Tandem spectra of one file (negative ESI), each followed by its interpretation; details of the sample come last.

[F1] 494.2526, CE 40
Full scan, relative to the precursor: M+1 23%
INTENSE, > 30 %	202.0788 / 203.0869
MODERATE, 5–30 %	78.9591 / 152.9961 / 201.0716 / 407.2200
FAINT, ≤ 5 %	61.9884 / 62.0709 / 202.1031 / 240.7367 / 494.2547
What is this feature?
Ion C22H41NO9P-, likely [M-H]- of C22H42NO9P; structure open. Likely class: Glycerophospholipids. Confidence 0.91. Retention 1.6 min.
Peak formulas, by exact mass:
78.9591 = O3P-
152.9961 = C3H6O5P-
407.2200 = C19H36O7P-
494.2547 = C22H41NO9P- (precursor)

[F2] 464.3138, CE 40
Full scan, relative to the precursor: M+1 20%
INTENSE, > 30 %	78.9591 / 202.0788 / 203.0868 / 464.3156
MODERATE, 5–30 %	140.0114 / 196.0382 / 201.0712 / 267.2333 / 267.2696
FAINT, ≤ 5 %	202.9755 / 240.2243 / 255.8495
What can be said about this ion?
Ion C23H47NO6P-, likely [M-H]- of C23H48NO6P; structure open. Likely class: Glycerophospholipids. Confidence 0.93. Retention 0.6 min.
Peak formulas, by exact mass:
78.9591 = O3P-
140.0114 = C2H7NO4P-
196.0382 = C5H11NO5P-
267.2333 = C17H31O2-
267.2696 = C18H35O-
464.3156 = C23H47NO6P- (precursor)

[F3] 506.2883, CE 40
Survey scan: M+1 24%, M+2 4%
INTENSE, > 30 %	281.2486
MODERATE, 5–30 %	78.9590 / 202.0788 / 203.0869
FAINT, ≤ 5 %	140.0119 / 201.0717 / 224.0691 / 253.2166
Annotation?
Ion C24H45NO8P-, likely [M-H]- of C24H46NO8P; structure open. Confidence 0.76. Retention 0.6 min.
Peak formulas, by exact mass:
78.9590 = O3P-
140.0119 = C2H7NO4P-
281.2486 = C18H33O2-
Candidates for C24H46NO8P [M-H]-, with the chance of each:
CCCCCCCCC=CCCCCCCCC(=O)OCC(COP(=O)(O)OCCN)OC=O (in silico) 9%
CCCCCCCCC=CCCCCCCCC(=O)OC(COC=O)COP(=O)(O)OCCN (in silico) 8%
not listed 83%

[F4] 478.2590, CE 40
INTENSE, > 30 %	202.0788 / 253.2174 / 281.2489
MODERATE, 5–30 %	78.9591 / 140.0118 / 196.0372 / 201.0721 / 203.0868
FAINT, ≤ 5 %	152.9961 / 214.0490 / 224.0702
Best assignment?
Ion C22H41NO8P-, likely [M-H]- of C22H42NO8P; structure open. Confidence 0.85. The spectrum may be mixed. Retention 0.6 min.
Peak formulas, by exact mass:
78.9591 = O3P-
140.0118 = C2H7NO4P-
196.0372 = C5H11NO5P-
253.2174 = C16H29O2-
281.2489 = C18H33O2-
Candidates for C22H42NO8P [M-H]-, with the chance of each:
CCCCCCC=CCCCCCCCC(=O)OCC(COP(=O)(O)OCCN)OC=O (in silico) 9%
CCCCCCC=CCCCCCCCC(=O)OC(COC=O)COP(=O)(O)OCCN (in silico) 6%
not listed 85%

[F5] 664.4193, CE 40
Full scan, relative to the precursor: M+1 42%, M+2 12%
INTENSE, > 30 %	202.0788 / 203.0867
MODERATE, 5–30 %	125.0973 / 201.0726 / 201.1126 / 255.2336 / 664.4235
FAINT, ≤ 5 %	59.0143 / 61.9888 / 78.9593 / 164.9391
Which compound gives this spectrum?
Tentatively the lipid PC 25:1;O2 (C33H64NO10P, [M-H]-). Confidence 0.68. Retention 0.8 min.
Peak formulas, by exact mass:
125.0973 = C8H13O-
201.1126 = C10H17O4-
255.2336 = C16H31O2-
664.4235 = C33H63NO10P- (precursor)

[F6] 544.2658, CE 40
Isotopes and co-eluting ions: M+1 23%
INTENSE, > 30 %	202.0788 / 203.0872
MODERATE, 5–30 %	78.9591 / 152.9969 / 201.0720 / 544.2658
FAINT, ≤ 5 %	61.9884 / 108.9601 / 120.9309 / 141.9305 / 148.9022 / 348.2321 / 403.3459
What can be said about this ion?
Likely the lipid LPS 18:1 (C24H46NO9P, [M+Na-2H]-). Another ion of the same compound would help confirm this. Confidence 0.87. Retention 1.2 min.
Peak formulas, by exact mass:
78.9591 = O3P-
152.9969 = C3H6O5P-
544.2658 = C24H44NNaO9P- (precursor)

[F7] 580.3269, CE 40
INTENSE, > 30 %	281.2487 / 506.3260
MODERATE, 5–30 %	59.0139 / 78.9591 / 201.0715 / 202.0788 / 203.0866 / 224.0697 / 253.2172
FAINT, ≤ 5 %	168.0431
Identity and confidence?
Composition C27H51NO10P-; not identified further. Likely class: Glycerophospholipids. This scan alone may not settle the call. Confidence 0.94. The spectrum may be mixed. Retention 0.6 min.
Peak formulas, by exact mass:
59.0139 = C2H3O2-
78.9591 = O3P-
224.0697 = C7H15NO5P-
253.2172 = C16H29O2-
281.2487 = C18H33O2-
506.3260 = C25H49NO7P-

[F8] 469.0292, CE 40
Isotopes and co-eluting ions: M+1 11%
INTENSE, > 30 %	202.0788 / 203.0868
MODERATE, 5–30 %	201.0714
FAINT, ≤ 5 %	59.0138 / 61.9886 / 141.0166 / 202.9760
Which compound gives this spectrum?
Likely copper adduct ion: CuC15H20NO12-. Confidence 0.63. Retention 1.5 min.

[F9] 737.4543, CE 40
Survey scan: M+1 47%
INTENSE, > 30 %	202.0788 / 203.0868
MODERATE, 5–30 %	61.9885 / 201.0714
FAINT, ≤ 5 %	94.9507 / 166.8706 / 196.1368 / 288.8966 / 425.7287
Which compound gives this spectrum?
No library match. Tentative formulas, best first: C46H61N2O6- (75% of fragment height). Retention 1.0 min.

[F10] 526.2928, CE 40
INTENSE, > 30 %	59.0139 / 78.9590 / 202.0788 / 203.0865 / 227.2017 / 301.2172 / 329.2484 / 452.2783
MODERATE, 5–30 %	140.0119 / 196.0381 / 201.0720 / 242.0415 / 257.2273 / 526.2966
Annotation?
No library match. Tentative formulas, best first: C27H45NO7P- (83% of fragment height). If right, neutral C27H46NO7P, [M-H]-. Under C27H45NO7P-: assigned ions: 329.2484 C22H33O2-, 301.2172 C20H29O2-, 257.2273 C19H29-, 227.2017 C14H27O2-, 196.0381 C5H11NO5P-, 140.0119 C2H7NO4P-, 78.9590 O3P-, 59.0139 C2H3O2-. The spectrum may be mixed. Retention 0.6 min.

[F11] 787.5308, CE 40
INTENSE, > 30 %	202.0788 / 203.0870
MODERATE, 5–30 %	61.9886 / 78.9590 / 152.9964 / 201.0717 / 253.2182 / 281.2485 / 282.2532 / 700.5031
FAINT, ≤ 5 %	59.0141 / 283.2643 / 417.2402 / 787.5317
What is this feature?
Likely the lipid PS 36:2 (C42H78NO10P, [M-H]-). What was isolated is the M+1 isotope of that ion. Confidence 0.83. Retention 0.6 min.

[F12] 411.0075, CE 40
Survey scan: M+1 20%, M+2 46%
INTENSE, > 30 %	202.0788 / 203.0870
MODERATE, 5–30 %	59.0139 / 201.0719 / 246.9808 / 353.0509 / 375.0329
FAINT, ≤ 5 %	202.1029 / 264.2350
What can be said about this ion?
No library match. Tentative formulas, best first: C16H11BrF3N4O- (64% of fragment height). Fragments with one fitting formula: 59.0139 C2H3O2-. Retention 1.1 min.

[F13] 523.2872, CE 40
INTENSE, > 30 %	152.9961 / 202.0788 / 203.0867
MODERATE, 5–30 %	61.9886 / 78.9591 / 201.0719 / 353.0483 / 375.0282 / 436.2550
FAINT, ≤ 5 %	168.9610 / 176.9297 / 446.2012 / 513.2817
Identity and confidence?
Likely the lipid LPS 18:1 (C24H46NO9P, [M-H]-). What was isolated is the M+1 isotope of that ion. Confidence 0.87. Retention 1.1 min.

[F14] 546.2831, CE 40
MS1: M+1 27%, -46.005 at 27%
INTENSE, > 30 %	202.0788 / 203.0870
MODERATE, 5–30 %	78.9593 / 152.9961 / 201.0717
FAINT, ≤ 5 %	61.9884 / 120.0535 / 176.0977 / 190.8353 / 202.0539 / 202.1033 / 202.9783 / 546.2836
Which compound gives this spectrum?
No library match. Tentative formulas, best first: C26H45NO9P- (81% of fragment height). Under C26H45NO9P-: fragment formulas: 152.9961 C3H6O5P-, 78.9593 O3P-. Retention 1.3 min.

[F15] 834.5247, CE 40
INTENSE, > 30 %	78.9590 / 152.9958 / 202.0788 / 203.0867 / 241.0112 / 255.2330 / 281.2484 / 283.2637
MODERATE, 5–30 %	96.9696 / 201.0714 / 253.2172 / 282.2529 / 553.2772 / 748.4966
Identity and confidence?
Tentatively the lipid PI 34:2 (C43H79O13P, [M-H]-). What was isolated is the M+1 isotope of that ion. Confidence 0.67. Retention 0.5 min.

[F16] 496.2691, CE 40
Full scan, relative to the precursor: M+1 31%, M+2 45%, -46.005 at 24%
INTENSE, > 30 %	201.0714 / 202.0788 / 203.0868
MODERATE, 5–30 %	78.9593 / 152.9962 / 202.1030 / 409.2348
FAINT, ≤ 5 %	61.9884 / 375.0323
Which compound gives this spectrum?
Best ion formula, uncertain: C22H43NO9P-. Likely class: Glycerophospholipids. Confidence 0.65. Retention 1.1 min.
Peak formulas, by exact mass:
78.9593 = O3P-
152.9962 = C3H6O5P-

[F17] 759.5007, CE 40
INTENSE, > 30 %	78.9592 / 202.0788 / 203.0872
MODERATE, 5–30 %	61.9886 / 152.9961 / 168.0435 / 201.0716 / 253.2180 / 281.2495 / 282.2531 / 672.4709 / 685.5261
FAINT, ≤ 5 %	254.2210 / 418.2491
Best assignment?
Likely the lipid PS 34:2 (C40H74NO10P, [M-H]-). What was isolated is the M+1 isotope of that ion. Confidence 0.86. Retention 0.6 min.

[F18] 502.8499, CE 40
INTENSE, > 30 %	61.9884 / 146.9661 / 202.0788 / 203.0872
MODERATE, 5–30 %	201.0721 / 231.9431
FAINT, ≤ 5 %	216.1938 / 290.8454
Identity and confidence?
Likely salt cluster ion: N6O18Na4K-. Confidence 0.56. Retention 1.6 min.

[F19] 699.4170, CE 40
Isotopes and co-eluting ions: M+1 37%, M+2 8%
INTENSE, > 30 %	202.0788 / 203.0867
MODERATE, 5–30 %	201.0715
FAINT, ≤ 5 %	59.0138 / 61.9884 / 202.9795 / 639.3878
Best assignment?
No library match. Tentative formulas, best first: C46H55N2O4- (86% of fragment height). Retention 0.9 min.

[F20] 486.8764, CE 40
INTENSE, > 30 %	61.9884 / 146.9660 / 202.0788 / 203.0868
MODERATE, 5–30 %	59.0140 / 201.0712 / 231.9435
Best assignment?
Likely inorganic or metal-containing ion. Confidence 0.80. Retention 1.6 min.

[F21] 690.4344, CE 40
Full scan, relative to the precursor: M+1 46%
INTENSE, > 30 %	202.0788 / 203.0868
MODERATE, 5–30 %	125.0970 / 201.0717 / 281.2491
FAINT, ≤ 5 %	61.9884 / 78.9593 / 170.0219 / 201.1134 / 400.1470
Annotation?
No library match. Tentative formulas, best first: C35H65NO10P- (95% of fragment height). If right, neutral C35H66NO10P, [M-H]-. Under C35H65NO10P-: main product ions: 281.2491 C18H33O2-, 125.0970 C8H13O-. Retention 0.8 min.

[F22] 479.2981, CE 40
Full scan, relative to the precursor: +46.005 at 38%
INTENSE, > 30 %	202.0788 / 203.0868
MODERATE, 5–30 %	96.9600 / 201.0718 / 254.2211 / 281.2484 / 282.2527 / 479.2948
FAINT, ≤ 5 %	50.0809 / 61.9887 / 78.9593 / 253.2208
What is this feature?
Likely the lipid LPE 18:1 (C23H46NO7P, [M-H]-). What was isolated is the M+1 isotope of that ion. Confidence 0.80. Retention 0.8 min.

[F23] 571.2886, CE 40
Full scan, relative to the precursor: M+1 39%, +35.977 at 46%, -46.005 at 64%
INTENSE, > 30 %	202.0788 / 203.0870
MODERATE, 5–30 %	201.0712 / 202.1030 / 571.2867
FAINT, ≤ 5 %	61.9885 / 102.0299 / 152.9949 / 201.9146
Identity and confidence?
Best ion formula, uncertain: C25H48O12P-. Confidence 0.77. Retention 0.9 min.

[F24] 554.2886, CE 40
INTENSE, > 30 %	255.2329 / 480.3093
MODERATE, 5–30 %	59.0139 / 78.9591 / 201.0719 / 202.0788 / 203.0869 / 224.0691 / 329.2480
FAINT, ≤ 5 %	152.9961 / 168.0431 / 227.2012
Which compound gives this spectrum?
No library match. Tentative formulas, best first: C28H45NO8P- (98% of fragment height). If right, neutral C28H46NO8P, [M-H]-. Under C28H45NO8P-: peaks explained: 329.2480 C22H33O2-, 255.2329 C16H31O2-, 224.0691 C7H15NO5P-, 78.9591 O3P-, 59.0139 C2H3O2-. The spectrum may be mixed. Retention 0.6 min.

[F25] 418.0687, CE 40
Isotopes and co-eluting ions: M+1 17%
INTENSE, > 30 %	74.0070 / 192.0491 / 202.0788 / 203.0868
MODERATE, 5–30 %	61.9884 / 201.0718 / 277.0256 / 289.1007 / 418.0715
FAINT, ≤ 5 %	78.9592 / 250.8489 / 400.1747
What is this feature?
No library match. Tentative formulas, best first: C16H15F3N3O5S- (91% of fragment height). Retention 0.6 min.

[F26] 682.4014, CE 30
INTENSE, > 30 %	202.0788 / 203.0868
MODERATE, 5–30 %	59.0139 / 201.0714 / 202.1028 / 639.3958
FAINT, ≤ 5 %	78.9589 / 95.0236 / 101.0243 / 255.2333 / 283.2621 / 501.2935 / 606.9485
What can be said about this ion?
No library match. Formula: undetermined. Losses from the precursor: HNCO to 639.3958. Fragments with one fitting formula: 59.0139 C2H3O2-. Retention 0.6 min.

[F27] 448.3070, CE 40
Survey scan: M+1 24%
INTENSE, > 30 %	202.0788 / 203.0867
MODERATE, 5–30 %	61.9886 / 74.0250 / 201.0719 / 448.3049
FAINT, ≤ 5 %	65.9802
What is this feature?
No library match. Tentative formulas, best first: C26H42NO5- (81% of fragment height). If right, neutral C26H43NO5, [M-H]-. Fragments with one fitting formula: 74.0250 C2H4NO2-. Retention 1.1 min.

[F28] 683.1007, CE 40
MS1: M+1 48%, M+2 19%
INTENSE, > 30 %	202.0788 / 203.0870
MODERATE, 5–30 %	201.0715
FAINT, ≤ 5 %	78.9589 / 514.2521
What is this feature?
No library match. Tentative formulas, best first: C28H28O18P- (94% of fragment height). Retention 1.3 min.

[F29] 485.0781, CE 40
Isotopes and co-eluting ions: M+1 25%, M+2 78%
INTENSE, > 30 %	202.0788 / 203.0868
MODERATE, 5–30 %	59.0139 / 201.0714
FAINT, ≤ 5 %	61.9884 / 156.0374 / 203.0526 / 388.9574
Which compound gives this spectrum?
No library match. Tentative formulas, best first: C20H22ClN2O8S- (85% of fragment height). Fragments with one fitting formula: 59.0139 C2H3O2-. Retention 1.3 min.

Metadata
Instrument: Thermo Orbitrap Exploris 120
Run type: pooled QC
Run details: chromatography: HILIC; Atlantis Premier BEH Z-HILIC Column (2.1 × 100 mm, 1.7 μm); material: Tumor cells
Title: Metabolic Flux Analysis of Glycolysis and the Pentose Phosphate Pathway Using U-¹³C-Glucose Stable Isotope Tracing in Wild-type and sgTIGAR HT-29 Cl.16E Cells
